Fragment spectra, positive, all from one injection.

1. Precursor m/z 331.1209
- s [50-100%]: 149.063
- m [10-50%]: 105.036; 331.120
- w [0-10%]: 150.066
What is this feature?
Best ion formula, uncertain: C18H19O6+. A better scan would help confirm this. Much of the strong signal is not assigned to this ion. Observed at 4.8 min.

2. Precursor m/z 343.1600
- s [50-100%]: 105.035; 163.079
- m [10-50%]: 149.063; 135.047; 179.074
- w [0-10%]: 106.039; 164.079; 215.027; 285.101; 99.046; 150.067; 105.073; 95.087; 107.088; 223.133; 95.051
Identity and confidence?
Best ion formula, uncertain: C20H24ClN2O+. A better scan would help confirm this. Confidence 0.59. Observed at 5.0 min.

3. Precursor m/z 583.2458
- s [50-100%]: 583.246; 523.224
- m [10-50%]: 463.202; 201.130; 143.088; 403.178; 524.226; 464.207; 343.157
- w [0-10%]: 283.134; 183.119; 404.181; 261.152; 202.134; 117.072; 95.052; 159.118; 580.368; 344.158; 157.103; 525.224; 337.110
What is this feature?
Mass differences fit C2H4O2 to 523.224, C6H12O6 to 403.178. Best ion formula, uncertain: C28H39O13+. A better scan would help confirm this. Confidence 0.63. Observed at 5.1 min.

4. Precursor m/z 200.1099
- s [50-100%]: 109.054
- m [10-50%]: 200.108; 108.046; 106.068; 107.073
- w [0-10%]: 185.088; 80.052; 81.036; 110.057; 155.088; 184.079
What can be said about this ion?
[M+H]+ of C13H13NO; a weak lead is 3-(4-methylanilino)phenol, Cc1ccc(Nc2cccc(O)c2)cc1 or something close to it. Likely class: Benzene and substituted derivatives. Confidence 0.51. Observed at 5.1 min.

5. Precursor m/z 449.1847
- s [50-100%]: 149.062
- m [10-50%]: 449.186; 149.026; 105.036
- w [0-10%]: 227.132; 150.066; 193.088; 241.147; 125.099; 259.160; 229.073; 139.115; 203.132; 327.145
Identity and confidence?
Best ion formula, uncertain: C21H30NaO9+. A better scan would help confirm this. Confidence 0.78. Observed at 5.1 min.

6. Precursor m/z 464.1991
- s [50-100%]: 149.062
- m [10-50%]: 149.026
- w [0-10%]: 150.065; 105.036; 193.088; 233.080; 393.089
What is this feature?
Composition C23H30NO9+; not identified further. Much of the strong signal is not assigned to this ion. Observed at 5.1 min.

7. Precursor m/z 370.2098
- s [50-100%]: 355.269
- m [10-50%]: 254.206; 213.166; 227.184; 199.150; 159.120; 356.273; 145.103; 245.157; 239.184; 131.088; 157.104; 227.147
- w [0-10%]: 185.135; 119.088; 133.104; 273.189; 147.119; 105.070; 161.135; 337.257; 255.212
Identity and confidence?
Composition C19H32NO4S+; not identified further. A better scan would help confirm this. Confidence 0.90. Observed at 5.2 min.

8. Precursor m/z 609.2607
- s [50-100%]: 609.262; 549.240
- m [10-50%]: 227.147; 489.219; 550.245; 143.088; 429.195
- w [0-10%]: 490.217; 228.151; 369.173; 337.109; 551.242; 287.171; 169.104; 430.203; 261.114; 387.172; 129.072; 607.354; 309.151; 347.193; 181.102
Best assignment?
Mass differences fit C2H4O2 to 549.240, C6H12O6 to 429.195. Ion C28H42NaO13+, likely [M+Na]+ of C28H42O13; structure open. A better scan would help confirm this. Confidence 0.73. Observed at 5.3 min.

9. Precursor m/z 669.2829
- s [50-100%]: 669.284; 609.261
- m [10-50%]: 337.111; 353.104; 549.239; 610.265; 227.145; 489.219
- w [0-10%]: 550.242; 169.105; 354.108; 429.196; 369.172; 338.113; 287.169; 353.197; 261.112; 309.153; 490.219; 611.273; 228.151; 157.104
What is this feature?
Mass differences fit C2H4O2 to 609.261, C6H12O6 to 489.219. Best ion formula, uncertain: C30H46NaO15+. A better scan would help confirm this. Confidence 0.65. Observed at 5.3 min.

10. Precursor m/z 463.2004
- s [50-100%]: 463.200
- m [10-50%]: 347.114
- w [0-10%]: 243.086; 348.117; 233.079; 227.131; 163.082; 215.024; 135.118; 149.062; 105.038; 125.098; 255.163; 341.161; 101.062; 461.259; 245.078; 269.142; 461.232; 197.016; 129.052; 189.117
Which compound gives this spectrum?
Best ion formula, uncertain: C22H32NaO9+. A better scan would help confirm this. Confidence 0.62. Observed at 5.4 min.

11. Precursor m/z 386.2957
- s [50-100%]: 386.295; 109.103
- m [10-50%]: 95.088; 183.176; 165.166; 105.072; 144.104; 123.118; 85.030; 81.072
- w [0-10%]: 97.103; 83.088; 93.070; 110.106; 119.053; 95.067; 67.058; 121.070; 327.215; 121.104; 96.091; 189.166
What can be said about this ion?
Ion C21H40NO5+, likely [M+H]+ of C21H39NO5; structure open. Confidence 0.83. Observed at 5.4 min.

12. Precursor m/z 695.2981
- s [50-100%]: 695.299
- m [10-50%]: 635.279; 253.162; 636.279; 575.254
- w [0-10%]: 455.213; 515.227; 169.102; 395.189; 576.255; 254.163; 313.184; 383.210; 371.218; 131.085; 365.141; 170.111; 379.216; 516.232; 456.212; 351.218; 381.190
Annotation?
Mass differences fit C2H4O2 to 635.279. Best ion formula, uncertain: C32H48NaO15+. A better scan would help confirm this. Confidence 0.59. Observed at 5.5 min.

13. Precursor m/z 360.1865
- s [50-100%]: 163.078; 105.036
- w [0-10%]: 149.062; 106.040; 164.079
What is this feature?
[M+NH4]+ of C20H22O5; best candidate, uncertain: Di(propylene glycol) dibenzoate, CC(COCC(C)OC(=O)c1ccccc1)OC(=O)c1ccccc1. Likely class: Benzene and substituted derivatives. Confidence 0.63. Observed at 5.5 min.
Possible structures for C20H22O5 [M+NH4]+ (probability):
- Di(propylene glycol) dibenzoate, CC(COCC(C)OC(=O)c1ccccc1)OC(=O)c1ccccc1 (0.63)
- 2-(2-benzoyloxypropoxy)propyl benzoate, CC(COC(=O)c1ccccc1)OCC(C)OC(=O)c1ccccc1 (0.14)
- 2-(1-benzoyloxypropan-2-yloxy)propyl benzoate, CC(COC(=O)c1ccccc1)OC(C)COC(=O)c1ccccc1 (0.06)
- 3-(3-benzoyloxypropoxy)propyl benzoate, O=C(OCCCOCCCOC(=O)c1ccccc1)c1ccccc1 (0.04)
- something else (0.13)

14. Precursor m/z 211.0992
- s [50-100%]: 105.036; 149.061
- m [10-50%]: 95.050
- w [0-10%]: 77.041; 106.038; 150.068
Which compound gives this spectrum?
[M+H]+ of C11H14O4; a weak lead is 2-(2-Hydroxyethoxy)ethyl benzoate, O=C(OCCOCCO)c1ccccc1 or something close to it. Likely class: Benzene and substituted derivatives. Confidence 0.52. Observed at 5.5 min.
Possible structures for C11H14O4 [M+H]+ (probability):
- 2-(2-Hydroxyethoxy)ethyl benzoate, O=C(OCCOCCO)c1ccccc1 (0.41)
- something else (0.59)

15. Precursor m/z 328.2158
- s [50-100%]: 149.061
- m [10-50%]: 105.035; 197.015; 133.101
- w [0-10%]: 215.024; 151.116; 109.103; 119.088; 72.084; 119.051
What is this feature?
Best ion formula, uncertain: C17H30NO5+. A better scan would help confirm this. Confidence 0.83. Observed at 5.6 min.

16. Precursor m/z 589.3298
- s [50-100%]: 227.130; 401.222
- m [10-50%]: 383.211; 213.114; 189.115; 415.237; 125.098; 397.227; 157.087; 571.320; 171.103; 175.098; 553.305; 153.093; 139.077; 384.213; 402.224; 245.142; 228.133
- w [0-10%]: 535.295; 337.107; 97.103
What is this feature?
Mass differences fit H2O to 571.320, 2 H2O to 553.305. Best ion formula, uncertain: C29H49O12+. Another ion of the same compound would help confirm this. Confidence 0.74. Observed at 5.6 min.

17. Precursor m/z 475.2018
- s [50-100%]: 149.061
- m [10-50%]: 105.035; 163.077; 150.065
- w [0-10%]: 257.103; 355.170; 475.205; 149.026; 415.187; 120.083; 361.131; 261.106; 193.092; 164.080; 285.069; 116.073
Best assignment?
Ion C25H31O9+, likely [M+H]+ of C25H30O9; structure open. Another ion of the same compound would help confirm this. Confidence 0.80. Observed at 5.7 min.

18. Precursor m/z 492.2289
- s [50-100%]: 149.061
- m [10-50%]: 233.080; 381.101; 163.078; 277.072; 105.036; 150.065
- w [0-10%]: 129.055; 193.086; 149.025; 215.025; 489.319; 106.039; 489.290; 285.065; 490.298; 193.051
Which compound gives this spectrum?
Ion C25H34NO9+, likely [M+NH4]+ of C25H30O9; structure open. Another ion of the same compound would help confirm this. Confidence 0.77. Observed at 5.7 min.

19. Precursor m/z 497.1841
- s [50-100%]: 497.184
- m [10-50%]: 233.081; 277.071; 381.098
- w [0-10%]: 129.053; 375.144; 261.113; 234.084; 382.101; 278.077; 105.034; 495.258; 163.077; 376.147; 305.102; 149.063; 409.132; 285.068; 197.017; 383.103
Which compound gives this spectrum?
Ion C25H30NaO9+, likely [M+Na]+ of C25H30O9; structure open. A better scan would help confirm this. Confidence 0.81. Observed at 5.7 min.

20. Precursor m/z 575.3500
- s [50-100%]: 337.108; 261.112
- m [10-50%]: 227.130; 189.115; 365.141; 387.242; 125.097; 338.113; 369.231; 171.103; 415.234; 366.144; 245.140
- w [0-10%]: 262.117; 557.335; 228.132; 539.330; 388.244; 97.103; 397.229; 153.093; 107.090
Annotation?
Best ion formula, uncertain: C29H51O11+. A better scan would help confirm this. Confidence 0.60. Observed at 5.7 min.

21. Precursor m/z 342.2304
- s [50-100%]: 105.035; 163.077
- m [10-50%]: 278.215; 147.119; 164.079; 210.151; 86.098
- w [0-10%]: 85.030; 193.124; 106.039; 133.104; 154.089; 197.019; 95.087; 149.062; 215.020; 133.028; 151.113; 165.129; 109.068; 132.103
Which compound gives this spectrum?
Mass differences fit CH2O2 + H2O to 278.215. Best ion formula, uncertain: C18H32NO5+. A better scan would help confirm this. Confidence 0.71. Observed at 5.7 min.
Possible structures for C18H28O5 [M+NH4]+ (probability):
- 2-[2-(2-ethoxypropoxy)propoxy]propyl benzoate, CCOC(C)COC(C)COC(C)COC(=O)c1ccccc1 (0.15)
- CC(C)OCC(C)OCCOCC(C)OC(=O)c1ccccc1 (0.03)
- something else (0.82)

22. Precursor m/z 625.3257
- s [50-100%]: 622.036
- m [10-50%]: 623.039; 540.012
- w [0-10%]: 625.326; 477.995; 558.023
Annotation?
Best ion formula, uncertain: C30H50NaO12+. A better scan would help confirm this. Much of the strong signal is not assigned to this ion. Observed at 5.8 min.

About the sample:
Species: Homo sapiens
Acquired on: maXis
Preparation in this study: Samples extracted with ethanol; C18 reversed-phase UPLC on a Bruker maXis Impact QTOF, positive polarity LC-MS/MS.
Method: C18 RP-UPLC maXis Impact positive mode
Material: feces
Clinical group: healthy late preterm infant
